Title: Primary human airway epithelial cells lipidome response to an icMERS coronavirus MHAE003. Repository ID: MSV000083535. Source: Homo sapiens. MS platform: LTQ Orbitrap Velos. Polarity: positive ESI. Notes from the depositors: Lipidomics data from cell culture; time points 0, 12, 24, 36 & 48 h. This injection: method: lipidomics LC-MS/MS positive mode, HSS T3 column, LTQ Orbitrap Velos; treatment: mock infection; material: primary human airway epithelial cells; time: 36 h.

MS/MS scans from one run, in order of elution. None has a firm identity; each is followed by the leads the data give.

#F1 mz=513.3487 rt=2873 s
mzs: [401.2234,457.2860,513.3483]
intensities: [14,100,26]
assignment: ["C24H34O3P+","C28H42O3P+","precursor"]
Result: Tentative composition C32H50O3P+. (p = 0.72).
Ranked candidates for C32H49O3P [M+H]+: CC(C)COp1oc2c(C(C)(C)C)cc(C(C)(C)C)cc2c2cc(C(C)(C)C)cc(C(C)(C)C)c2o1 (12%); CCCCOp1oc2c(C(C)(C)C)cc(C(C)(C)C)cc2c2cc(C(C)(C)C)cc(C(C)(C)C)c2o1 (in silico) (8%); CC(C)COp1oc2c(CC(C)C)cc(CC(C)C)cc2c2cc(CC(C)C)cc(CC(C)C)c2o1 (4%); other (76%)

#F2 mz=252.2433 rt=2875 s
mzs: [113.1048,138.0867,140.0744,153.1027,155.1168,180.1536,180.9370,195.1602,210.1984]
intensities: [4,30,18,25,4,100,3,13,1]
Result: Ion formula C15H30N3+; adduct and structure open. A better scan would help confirm this. Some main peaks are unassigned, so the spectrum may be mixed.

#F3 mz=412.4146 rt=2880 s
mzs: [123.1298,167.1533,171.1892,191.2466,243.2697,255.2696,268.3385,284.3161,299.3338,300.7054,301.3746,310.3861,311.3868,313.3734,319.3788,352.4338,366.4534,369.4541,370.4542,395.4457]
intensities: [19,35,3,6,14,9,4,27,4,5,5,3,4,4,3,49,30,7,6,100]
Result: Ion formula C26H54NO2+; adduct and structure open. A better scan would help confirm this. Some main peaks are unassigned, so the spectrum may be mixed.

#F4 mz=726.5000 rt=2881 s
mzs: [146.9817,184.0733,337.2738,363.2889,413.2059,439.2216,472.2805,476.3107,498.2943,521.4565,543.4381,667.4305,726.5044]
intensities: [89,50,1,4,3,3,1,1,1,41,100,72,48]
assignment: ["C2H5NaO4P+",null,null,null,null,null,null,null,null,null,null,"C35H65NaO8P+","precursor"]
Result: C38H74NNaO8P+; most likely C38H74NO8P as [M+Na]+. No structure assigned. Class: Glycerophospholipids. (p = 0.87)

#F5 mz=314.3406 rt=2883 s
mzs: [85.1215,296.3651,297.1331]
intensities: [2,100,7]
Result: Tentative composition C20H44NO+.

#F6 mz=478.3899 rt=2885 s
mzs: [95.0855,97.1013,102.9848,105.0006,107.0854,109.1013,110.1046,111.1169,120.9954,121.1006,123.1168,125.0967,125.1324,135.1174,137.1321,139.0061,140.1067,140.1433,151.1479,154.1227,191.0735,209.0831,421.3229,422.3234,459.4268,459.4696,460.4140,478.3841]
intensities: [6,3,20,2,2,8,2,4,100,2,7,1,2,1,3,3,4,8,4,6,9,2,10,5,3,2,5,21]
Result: By mass alone: 140.1433 C9H18N+, 123.1168 C9H15+, 109.1013 C8H13+, 95.0855 C7H11+. Formula: undetermined. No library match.

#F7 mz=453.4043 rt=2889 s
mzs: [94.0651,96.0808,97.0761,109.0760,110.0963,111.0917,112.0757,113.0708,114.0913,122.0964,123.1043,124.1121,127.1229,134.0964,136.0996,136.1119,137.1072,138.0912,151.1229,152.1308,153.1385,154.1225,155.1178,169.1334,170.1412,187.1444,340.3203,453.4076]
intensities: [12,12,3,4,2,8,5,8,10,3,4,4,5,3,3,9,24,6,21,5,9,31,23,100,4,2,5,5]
assignment: ["C6H8N+","C6H10N+",null,"C6H9N2+",null,"C6H11N2+","C6H10NO+","C5H9N2O+","C6H12NO+",null,null,null,"C7H15N2+",null,null,"C9H14N+","C8H13N2+","C8H12NO+","C9H15N2+",null,"C9H17N2+","C9H16NO+","C8H15N2O+","C9H17N2O+",null,null,"C21H42NO2+","precursor"]
Result: C27H53N2O3+; most likely C27H52N2O3 as [M+H]+. No structure assigned. Class: Fatty Acyls. (p = 0.80)

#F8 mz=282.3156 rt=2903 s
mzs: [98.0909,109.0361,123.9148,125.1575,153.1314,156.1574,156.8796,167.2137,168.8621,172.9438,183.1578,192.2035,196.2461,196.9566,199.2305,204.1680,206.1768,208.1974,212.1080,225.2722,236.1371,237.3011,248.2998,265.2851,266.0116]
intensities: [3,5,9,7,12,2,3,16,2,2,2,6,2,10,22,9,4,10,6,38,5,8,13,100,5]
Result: Tentative composition C19H40N+.

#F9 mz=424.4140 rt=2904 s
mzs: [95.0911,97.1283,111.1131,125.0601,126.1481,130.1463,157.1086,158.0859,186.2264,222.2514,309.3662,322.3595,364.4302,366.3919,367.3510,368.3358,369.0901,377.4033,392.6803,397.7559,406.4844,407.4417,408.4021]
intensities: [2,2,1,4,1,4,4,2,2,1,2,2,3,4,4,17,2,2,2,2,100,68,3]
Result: Ion formula C27H54NO2+; adduct and structure open. A better scan would help confirm this. Some main peaks are unassigned, so the spectrum may be mixed.

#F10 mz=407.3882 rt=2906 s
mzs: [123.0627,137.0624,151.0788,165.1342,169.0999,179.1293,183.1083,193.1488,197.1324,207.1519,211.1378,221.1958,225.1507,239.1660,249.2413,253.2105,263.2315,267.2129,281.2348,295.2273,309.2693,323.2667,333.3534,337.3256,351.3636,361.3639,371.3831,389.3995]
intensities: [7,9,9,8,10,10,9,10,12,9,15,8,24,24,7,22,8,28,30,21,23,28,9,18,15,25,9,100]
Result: Ion formula C27H51O2+; adduct and structure open. A better scan would help confirm this. Some main peaks are unassigned, so the spectrum may be mixed.

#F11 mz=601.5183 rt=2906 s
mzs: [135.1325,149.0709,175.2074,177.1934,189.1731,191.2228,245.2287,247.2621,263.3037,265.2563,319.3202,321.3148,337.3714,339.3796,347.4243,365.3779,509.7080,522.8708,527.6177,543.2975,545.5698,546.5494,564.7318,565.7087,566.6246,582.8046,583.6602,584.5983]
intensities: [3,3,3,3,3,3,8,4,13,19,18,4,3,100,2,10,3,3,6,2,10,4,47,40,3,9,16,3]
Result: Tentative composition C39H69O4+. Some main peaks are unassigned, so the spectrum may be mixed.

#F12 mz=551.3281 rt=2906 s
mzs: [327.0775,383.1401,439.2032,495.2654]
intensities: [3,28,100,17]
assignment: [null,"C22H24O4P+","C26H32O4P+","C30H40O4P+"]
Result: [M+H]+ of C34H47O4P; a weak lead is bis(2,4-ditert-butylphenyl) phenyl phosphate, CC(C)(C)c1ccc(OP(=O)(Oc2ccccc2)Oc2ccc(C(C)(C)C)cc2C(C)(C)C)c(C(C)(C)C)c1 or something close to it. Class: Organic phosphoric acids and derivatives. (p = 0.52).
Ranked candidates for C34H47O4P [M+H]+: bis(2,4-ditert-butylphenyl) phenyl phosphate, CC(C)(C)c1ccc(OP(=O)(Oc2ccccc2)Oc2ccc(C(C)(C)C)cc2C(C)(C)C)c(C(C)(C)C)c1 (34%); other (66%)

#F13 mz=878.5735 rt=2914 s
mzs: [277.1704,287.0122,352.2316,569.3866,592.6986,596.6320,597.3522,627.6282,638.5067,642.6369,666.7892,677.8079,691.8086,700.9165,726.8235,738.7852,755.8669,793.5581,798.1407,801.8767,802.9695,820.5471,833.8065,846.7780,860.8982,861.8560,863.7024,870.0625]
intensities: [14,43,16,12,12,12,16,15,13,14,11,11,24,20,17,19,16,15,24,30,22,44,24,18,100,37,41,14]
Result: Tentative composition C45H85NO13P+. Some main peaks are unassigned, so the spectrum may be mixed.

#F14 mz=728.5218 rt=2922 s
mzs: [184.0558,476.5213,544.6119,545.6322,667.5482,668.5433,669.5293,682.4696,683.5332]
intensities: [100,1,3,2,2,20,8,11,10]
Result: Tentative composition C40H75NO8P+. A better scan would help confirm this. Some main peaks are unassigned, so the spectrum may be mixed.

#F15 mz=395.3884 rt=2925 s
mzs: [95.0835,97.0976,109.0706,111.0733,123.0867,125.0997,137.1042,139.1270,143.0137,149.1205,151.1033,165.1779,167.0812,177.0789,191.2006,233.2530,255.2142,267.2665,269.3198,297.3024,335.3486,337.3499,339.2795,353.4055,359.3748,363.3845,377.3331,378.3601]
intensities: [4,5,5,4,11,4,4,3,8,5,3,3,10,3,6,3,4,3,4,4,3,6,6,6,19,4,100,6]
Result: Ion formula C26H51O2+; adduct and structure open. A better scan would help confirm this. Some main peaks are unassigned, so the spectrum may be mixed.

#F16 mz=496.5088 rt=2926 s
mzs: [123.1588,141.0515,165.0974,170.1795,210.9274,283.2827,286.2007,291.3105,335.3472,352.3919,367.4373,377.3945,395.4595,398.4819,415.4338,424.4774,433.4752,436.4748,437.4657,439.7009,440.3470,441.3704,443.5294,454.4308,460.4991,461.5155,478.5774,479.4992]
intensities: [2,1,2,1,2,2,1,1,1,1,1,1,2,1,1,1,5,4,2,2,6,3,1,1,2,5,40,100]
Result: Tentative composition C32H66NO2+. Some main peaks are unassigned, so the spectrum may be mixed.

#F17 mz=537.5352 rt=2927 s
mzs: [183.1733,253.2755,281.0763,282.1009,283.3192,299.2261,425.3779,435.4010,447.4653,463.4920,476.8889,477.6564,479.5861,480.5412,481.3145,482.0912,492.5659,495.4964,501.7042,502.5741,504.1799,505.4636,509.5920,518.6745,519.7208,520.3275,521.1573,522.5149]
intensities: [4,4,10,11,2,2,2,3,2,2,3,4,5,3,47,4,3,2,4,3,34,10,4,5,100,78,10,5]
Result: Tentative composition C34H69N2O2+. A better scan would help confirm this. Some main peaks are unassigned, so the spectrum may be mixed.

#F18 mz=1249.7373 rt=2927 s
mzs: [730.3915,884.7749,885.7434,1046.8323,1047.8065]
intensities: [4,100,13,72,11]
assignment: [null,"C56H102NO6+",null,null,null]
Result: [M+Na]+ of C60H110N2O23; a weak lead is CCCCCCCCCCCCCC=CC(O)C(COC1OC(CO)C(OC2OC(CO)C(OC3OC(CO)C(O)C(O)C3NC(C)=O)C(OC3OC(CO)C(O)C(O)C3O)C2O)C(O)C1O)NC(=O)CCCCCCCCCCCCCCC or something close to it. Class: Sphingolipids. A better scan would help confirm this. (p = 0.52)

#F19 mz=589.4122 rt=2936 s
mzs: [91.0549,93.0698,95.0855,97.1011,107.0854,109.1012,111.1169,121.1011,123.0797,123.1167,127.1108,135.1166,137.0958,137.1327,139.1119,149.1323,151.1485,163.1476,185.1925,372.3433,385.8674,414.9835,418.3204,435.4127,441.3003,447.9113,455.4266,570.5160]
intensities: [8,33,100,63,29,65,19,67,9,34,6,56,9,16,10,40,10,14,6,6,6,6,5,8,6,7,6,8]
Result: By mass alone: 163.1476 C12H19+, 151.1485 C11H19+, 149.1323 C11H17+, 137.1327 C10H17+, 135.1166 C10H15+, 123.1167 C9H15+, 121.1011 C9H13+, 111.1169 C8H15+, 109.1012 C8H13+, 107.0854 C8H11+, 97.1011 C7H13+, 95.0855 C7H11+, 93.0698 C7H9+, 91.0549 C7H7+. Formula candidates: C35H57O7+ (score 0.18, explains 92%); C32H61O7S+ (score 0.15, explains 92%). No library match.
